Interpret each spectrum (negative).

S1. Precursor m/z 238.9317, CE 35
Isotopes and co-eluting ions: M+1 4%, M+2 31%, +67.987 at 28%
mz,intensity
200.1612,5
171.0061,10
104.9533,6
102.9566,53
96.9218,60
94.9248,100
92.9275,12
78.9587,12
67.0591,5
Likely inorganic or metal-containing ion. RT = 39 s

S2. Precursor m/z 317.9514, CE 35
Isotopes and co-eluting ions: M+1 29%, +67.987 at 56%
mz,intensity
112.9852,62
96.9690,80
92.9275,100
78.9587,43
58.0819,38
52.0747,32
Likely inorganic or metal-containing ion. RT = 38 s

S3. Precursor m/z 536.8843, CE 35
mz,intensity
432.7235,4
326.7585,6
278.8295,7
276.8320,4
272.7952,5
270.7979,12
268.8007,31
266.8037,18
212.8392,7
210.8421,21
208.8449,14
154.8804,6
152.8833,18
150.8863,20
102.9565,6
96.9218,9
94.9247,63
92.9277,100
Likely inorganic or metal-containing ion. The spectrum may be mixed. RT = 38 s

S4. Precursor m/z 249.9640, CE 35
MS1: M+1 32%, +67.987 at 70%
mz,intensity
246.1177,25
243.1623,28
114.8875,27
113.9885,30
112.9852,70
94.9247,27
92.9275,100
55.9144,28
Likely inorganic or metal-containing ion. RT = 38 s

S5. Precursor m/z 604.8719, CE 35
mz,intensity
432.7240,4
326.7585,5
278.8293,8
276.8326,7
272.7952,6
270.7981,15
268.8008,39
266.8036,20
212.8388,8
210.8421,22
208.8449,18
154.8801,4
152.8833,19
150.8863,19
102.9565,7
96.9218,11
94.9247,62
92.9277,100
Likely inorganic or metal-containing ion. The spectrum may be mixed. RT = 38 s

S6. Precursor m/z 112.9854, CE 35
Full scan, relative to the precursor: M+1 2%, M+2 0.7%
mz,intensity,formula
84.9904,54,CF3O- (loss of CO)
82.3338,9,
68.9955,100,CF3- (loss of CO2)
62.8145,10,
58.7176,11,
58.1845,9,
54.2342,10,
52.7107,10,
[M-H]- of C2HF3O2; best candidate, uncertain: Trifluoroacetic acid, O=C(O)C(F)(F)F. RT = 39 s.
Structure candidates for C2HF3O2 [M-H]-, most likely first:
- Trifluoroacetic acid, O=C(O)C(F)(F)F 64%
- other 36%

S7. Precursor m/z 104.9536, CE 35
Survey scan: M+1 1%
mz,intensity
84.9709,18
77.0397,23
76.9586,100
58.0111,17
Likely inorganic or metal-containing ion. RT = 39 s

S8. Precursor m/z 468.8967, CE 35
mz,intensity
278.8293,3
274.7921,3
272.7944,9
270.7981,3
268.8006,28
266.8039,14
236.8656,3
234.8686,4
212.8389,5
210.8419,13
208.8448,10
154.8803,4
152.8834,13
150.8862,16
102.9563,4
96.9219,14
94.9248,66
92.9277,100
Likely inorganic or metal-containing ion. The spectrum may be mixed. RT = 38 s

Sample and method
Sample origin: Vibrio cholerae
MS platform: Thermo Fusion Orbitrap
Sample metadata: method: rp neg; strain: N16961 background; material: bacterial cells; factor: mutanat; sample source: Bacterial origin
Data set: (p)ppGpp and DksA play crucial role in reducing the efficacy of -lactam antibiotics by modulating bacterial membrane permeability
